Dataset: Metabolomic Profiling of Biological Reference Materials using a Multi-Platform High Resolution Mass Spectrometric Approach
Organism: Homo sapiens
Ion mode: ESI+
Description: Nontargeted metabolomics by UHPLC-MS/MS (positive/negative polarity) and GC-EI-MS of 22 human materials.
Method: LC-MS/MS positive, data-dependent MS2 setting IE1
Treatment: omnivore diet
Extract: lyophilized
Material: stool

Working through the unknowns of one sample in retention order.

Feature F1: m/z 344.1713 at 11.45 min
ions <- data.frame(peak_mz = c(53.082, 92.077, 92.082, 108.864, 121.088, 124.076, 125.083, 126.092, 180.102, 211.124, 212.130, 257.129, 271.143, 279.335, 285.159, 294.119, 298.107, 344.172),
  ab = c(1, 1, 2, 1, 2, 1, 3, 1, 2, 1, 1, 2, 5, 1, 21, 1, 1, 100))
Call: Fragments with one fitting formula: 124.076 C7H10NO+.

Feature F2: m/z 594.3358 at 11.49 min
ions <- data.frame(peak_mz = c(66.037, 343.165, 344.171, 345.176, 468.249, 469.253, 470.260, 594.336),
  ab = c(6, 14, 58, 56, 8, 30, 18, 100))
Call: Best ion formula, uncertain: C33H45N4O6+. The selected precursor is its M+1 isotope peak.

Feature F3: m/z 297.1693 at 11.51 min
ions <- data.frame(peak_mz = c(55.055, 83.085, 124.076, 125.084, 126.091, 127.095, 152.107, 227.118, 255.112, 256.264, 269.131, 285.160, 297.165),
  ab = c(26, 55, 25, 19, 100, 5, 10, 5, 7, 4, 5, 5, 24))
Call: Fragments with one fitting formula: 152.107 C9H14NO+, 126.091 C7H12NO+, 124.076 C7H10NO+, 83.085 C6H11+, 55.055 C4H7+.

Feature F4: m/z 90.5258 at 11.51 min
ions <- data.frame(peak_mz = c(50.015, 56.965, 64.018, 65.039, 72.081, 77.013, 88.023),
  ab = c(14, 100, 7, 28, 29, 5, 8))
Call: Not annotated.

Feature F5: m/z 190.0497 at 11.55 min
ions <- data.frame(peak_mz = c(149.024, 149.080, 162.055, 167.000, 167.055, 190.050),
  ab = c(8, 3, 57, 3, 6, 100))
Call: Best ion formula, uncertain: C10H8NO3+. Estimated probability 0.73.

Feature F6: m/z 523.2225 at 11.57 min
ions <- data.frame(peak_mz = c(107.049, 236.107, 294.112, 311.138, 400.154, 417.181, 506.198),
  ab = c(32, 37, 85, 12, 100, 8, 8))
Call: Best ion formula, uncertain: C32H31N2O5+. Estimated probability 0.69.

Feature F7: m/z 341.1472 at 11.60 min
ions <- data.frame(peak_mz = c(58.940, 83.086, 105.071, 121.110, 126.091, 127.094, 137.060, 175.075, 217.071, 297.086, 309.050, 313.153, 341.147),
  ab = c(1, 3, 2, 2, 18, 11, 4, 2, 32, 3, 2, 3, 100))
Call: Best ion formula, uncertain: C17H22N2NaO4+. This ion alone may not settle the call. Estimated probability 0.89.

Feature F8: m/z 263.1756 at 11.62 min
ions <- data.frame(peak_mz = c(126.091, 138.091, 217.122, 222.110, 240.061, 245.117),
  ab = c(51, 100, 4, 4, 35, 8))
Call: Best ion formula, uncertain: C15H23N2O2+. The call may need more than this one scan. Estimated probability 0.61.

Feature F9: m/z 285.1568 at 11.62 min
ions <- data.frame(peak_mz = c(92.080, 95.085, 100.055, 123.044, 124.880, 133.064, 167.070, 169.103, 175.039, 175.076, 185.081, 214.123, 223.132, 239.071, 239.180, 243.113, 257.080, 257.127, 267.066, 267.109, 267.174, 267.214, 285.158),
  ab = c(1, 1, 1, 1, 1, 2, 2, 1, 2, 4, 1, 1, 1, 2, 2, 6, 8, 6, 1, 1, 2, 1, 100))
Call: Fragments with one fitting formula: 123.044 C7H7O2+, 95.085 C7H11+.

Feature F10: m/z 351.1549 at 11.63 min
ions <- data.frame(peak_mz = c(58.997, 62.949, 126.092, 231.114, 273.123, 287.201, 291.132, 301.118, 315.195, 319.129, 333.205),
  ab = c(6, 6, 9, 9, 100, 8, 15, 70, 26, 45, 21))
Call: Best ion formula, uncertain: C17H23N2O6+. This ion alone may not settle the call. Estimated probability 0.71.

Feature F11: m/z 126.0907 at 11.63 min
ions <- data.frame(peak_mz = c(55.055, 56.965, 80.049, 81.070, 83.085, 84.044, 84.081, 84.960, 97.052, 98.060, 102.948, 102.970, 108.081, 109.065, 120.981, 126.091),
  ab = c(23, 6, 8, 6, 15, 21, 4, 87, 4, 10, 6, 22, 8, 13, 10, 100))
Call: The ion is C7H12NO+.

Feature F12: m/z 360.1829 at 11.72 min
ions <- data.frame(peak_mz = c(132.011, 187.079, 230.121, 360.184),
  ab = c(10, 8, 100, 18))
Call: Formula candidates: C17H30NO5S+ 0.73. Top candidate: [M+H]+ of C17H29NO5S.

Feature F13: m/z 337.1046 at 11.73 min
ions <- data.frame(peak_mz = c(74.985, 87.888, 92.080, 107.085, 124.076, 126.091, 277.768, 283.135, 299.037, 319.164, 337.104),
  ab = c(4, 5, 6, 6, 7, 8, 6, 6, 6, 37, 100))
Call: The ion is C18H18NaO5+. This ion alone may not settle the call.

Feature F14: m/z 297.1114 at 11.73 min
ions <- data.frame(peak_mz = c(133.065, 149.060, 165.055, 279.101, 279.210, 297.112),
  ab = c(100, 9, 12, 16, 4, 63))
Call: The ion is C18H17O4+. Estimated probability 1.00.
Possible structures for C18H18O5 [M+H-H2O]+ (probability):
- 4-Hydroxyenterolactone, O=C1OCC(Cc2cccc(O)c2)C1Cc1ccc(O)c(O)c1 (0.24)
- 5-Hydroxyenterolactone, O=C1OCC(Cc2cccc(O)c2)C1Cc1cc(O)cc(O)c1 (0.20)
- 6-Hydroxyenterolactone, O=C1OCC(Cc2cccc(O)c2)C1Cc1cc(O)ccc1O (0.09)
- 2-Hydroxyenterolactone, O=C1OCC(Cc2cccc(O)c2)C1Cc1cccc(O)c1O (0.04)
- other (0.43)

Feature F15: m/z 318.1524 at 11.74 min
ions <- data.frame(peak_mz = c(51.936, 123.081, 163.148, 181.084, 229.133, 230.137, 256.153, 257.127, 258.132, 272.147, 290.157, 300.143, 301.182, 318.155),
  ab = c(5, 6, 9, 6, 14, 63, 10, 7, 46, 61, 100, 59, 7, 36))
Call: Formula candidates: C12H25NNaO7+ 0.74. Top candidate: [M+Na]+ of C12H25NO7. Precursor loses CO to 290.157, CH2O2 to 272.147, C2H4O2 to 258.132. Fragments with one fitting formula: 163.148 C12H19+, 123.081 C8H11O+.

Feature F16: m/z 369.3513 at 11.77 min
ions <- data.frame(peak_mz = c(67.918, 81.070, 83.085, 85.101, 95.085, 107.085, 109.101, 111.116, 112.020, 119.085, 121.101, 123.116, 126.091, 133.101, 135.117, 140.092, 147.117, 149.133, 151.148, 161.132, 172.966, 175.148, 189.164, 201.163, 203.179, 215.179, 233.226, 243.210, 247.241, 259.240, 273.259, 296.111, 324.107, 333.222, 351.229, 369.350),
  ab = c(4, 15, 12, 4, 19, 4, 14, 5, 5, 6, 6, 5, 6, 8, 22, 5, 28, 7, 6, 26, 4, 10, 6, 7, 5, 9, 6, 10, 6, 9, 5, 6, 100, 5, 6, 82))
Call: The ion is C27H45+. Estimated probability 0.91.
